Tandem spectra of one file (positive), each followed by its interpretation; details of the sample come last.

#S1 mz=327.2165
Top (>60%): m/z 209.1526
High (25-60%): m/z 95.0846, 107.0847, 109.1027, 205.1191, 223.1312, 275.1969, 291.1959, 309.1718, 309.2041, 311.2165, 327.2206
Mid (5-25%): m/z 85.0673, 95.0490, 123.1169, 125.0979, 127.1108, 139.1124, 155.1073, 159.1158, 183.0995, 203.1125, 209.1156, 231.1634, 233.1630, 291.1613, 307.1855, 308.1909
Losses from the precursor: H2O to 309.2041, 2 H2O to 291.1959. The ion is C18H31O5+. Eluted at 3.9 min.

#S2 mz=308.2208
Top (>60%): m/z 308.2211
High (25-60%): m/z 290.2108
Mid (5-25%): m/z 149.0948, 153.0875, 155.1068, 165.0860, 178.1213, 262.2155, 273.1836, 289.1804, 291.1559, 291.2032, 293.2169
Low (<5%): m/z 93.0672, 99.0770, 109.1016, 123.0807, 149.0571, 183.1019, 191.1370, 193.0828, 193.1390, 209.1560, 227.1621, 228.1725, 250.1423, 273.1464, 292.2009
Losses from the precursor: H2O to 290.2108, H2O + NH3 to 273.1836, CH2O2 to 262.2155. Best ion formula, uncertain: C18H30NO3+. Eluted at 3.9 min.

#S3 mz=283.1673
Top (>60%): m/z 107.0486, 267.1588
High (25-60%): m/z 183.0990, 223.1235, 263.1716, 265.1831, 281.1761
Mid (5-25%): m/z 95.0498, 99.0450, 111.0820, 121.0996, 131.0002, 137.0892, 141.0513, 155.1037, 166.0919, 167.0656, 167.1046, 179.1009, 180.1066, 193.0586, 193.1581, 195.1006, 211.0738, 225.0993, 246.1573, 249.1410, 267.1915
Best ion formula, uncertain: C19H23O2+. A better scan would help confirm this. Some main peaks are unassigned, so the spectrum may be mixed. Eluted at 3.9 min.

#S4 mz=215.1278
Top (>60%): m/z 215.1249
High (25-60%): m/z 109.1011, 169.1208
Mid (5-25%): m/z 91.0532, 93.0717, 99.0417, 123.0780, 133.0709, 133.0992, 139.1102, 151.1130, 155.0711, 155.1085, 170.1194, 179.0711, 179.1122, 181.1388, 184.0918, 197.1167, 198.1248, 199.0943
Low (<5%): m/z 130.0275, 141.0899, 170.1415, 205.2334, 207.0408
Losses from the precursor: H2O to 197.1167. Low-mass fragments fit 109.1011 C8H13+. Eluted at 3.9 min.

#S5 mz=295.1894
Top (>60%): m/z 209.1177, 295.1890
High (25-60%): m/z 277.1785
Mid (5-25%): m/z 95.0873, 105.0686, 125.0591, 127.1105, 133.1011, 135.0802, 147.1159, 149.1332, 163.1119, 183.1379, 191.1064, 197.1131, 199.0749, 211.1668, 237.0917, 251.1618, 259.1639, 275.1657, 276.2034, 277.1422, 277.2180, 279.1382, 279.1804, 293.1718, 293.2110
Losses from the precursor: H2O to 277.1785. The ion is C17H27O4+. A better scan would help confirm this. Estimated probability 0.97. Eluted at 4.0 min.

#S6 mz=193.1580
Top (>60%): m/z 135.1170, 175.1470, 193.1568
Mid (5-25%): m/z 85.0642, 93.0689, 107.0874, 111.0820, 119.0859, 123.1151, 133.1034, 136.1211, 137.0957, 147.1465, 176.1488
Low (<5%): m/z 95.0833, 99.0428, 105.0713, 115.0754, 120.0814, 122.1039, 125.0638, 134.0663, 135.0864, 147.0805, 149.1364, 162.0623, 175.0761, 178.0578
Losses from the precursor: H2O to 175.1470, C4H8 to 137.0957. C13H21O+; most likely C13H20O as [M+H]+. No structure assigned. A better scan would help confirm this. Estimated probability 0.75. Eluted at 4.0 min.
Ranked candidates for C13H20O [M+H]+: 0.08 1-(3-methyl-6-prop-1-en-2-ylcyclohex-2-en-1-yl)propan-2-one, C=C(C)C1CCC(C)=CC1CC(C)=O; 0.07 CC(=O)CCC1=C(C)C=CCC1(C)C; 0.85 not listed

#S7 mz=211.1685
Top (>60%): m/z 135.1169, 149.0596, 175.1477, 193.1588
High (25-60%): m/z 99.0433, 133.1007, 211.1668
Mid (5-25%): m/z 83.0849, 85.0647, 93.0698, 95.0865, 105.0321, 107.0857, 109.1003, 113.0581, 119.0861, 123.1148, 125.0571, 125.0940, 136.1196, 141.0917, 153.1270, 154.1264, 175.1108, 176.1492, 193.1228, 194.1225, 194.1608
Losses from the precursor: H2O to 193.1588, 2 H2O to 175.1477. Low-mass fragments fit 141.0917 C8H13O2+, 135.1169 C10H15+, 107.0857 C8H11+, 95.0865 C7H11+, 93.0698 C7H9+, 83.0849 C6H11+. Tentative formulas, best first: C13H23O2+, score 0.91. Eluted at 4.0 min.

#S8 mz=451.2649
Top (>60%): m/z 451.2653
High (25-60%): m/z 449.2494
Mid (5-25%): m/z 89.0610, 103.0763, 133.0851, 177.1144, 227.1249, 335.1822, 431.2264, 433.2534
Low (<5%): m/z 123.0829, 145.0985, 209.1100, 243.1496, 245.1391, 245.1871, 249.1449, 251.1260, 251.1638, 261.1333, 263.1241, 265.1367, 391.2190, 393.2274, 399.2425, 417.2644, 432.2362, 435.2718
Losses from the precursor: H2O to 433.2534. Low-mass fragments fit 103.0763 C5H11O2+. Eluted at 4.0 min.

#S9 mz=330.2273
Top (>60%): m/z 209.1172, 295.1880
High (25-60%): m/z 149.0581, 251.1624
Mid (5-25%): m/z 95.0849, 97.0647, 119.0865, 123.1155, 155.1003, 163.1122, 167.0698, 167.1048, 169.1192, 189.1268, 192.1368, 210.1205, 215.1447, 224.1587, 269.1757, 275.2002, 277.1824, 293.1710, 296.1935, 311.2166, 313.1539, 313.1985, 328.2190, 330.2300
Best ion formula, uncertain: C17H32NO5+. Estimated probability 0.87. Eluted at 4.0 min.

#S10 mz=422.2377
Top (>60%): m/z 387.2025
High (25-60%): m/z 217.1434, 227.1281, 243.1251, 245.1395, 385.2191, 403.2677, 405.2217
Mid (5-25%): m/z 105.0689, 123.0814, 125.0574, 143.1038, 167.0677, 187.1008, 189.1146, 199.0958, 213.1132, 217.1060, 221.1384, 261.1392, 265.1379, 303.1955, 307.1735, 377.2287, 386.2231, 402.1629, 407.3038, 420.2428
Losses from the precursor: H2O + NH3 to 387.2025. Best ion formula, uncertain: C19H36NO9+. This ion alone may not settle the call. Eluted at 4.0 min.

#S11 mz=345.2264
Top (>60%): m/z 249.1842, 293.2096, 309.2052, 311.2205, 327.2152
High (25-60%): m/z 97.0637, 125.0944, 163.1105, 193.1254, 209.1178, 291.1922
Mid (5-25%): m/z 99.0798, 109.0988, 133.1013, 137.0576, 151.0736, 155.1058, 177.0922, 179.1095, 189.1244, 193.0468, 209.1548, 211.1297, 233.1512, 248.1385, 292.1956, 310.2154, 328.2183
Losses from the precursor: H2O to 327.2152, 2 H2O to 309.2052. C18H33O6+; most likely C18H32O6 as [M+H]+. No structure assigned. Eluted at 4.1 min.

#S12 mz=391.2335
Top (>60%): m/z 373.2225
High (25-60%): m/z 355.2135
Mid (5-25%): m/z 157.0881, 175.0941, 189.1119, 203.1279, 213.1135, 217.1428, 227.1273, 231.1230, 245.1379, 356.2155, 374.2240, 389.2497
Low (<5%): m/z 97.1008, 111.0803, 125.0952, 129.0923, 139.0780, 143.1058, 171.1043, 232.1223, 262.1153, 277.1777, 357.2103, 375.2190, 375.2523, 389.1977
Losses from the precursor: H2O to 373.2225, 2 H2O to 355.2135. Best ion formula, uncertain: C19H35O8+. Eluted at 4.1 min.

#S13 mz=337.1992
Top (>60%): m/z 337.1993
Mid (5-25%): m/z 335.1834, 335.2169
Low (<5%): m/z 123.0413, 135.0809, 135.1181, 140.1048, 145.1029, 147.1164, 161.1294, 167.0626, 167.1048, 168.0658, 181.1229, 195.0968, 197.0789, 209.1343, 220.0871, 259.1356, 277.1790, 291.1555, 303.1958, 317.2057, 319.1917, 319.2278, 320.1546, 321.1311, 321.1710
Losses from the precursor: C2H6O to 291.1555, C2H4O2 to 277.1790. Low-mass fragments fit 147.1164 C11H15+, 135.0809 C9H11O+. Eluted at 4.1 min.

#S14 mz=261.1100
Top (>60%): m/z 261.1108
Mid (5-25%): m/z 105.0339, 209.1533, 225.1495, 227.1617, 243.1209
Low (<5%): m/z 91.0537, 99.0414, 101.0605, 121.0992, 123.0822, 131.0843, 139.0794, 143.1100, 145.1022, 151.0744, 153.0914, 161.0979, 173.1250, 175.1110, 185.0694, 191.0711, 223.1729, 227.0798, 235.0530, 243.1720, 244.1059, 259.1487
Losses from the precursor: C3H2O3 to 175.1110. Best ion formula, uncertain: C13H18NaO4+. A better scan would help confirm this. Eluted at 4.1 min.

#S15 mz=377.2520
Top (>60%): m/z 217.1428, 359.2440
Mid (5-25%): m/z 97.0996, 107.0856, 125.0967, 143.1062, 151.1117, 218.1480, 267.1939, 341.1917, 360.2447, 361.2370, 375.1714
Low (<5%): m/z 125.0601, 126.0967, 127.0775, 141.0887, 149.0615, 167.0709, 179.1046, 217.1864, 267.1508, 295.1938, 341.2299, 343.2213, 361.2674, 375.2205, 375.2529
Best ion formula, uncertain: C19H37O7+. Eluted at 4.1 min.

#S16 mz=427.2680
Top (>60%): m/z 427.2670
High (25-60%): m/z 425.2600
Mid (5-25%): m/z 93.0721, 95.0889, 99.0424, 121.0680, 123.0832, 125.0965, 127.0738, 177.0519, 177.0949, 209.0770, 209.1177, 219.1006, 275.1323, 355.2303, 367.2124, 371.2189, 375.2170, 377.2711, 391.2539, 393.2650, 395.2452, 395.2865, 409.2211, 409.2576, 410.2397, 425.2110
Losses from the precursor: H2O to 409.2576. Best ion formula, uncertain: C23H39O7+. A better scan would help confirm this. Eluted at 4.1 min.

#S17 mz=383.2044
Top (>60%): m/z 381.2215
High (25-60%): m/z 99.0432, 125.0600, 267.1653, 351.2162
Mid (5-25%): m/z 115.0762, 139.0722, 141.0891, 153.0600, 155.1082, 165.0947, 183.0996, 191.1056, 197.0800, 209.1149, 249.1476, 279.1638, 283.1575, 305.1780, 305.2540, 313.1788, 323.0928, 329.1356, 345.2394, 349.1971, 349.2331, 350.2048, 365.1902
Best ion formula, uncertain: C18H32NaO7+. This spectrum alone may not be enough to confirm it. Eluted at 4.1 min.

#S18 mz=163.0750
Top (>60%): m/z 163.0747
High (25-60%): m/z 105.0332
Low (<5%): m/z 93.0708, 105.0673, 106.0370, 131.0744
C10H11O2+; most likely C10H10O2 as [M+H]+. No structure assigned. Estimated probability 0.85. Eluted at 4.2 min.
Ranked candidates for C10H10O2 [M+H]+: 0.30 3-methyl-2,4-benzodioxepine, CC1OC=c2ccccc2=CO1; 0.16 Benzoylacetone, CC(=O)CC(=O)c1ccccc1; 0.10 1-(7-methoxycyclohepta-1,3,4,6-tetraen-1-yl)ethanone, COC1=CC=C=CC=C1C(C)=O; 0.06 Allyl benzoate, C=CCOC(=O)c1ccccc1; 0.38 not listed

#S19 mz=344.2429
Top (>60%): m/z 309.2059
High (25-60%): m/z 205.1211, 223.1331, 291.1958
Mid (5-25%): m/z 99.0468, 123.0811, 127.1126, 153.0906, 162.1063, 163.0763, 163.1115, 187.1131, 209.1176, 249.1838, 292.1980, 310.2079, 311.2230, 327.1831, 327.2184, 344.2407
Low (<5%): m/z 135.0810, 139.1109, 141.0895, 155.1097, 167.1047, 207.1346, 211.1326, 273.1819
Losses from the precursor: H2O + NH3 to 309.2059. C18H34NO5+; most likely C18H30O5 as [M+NH4]+. No structure assigned. Estimated probability 0.85. Eluted at 4.2 min.

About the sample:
Source given for the study: Homo sapiens
Acquired on: maXis
Preparation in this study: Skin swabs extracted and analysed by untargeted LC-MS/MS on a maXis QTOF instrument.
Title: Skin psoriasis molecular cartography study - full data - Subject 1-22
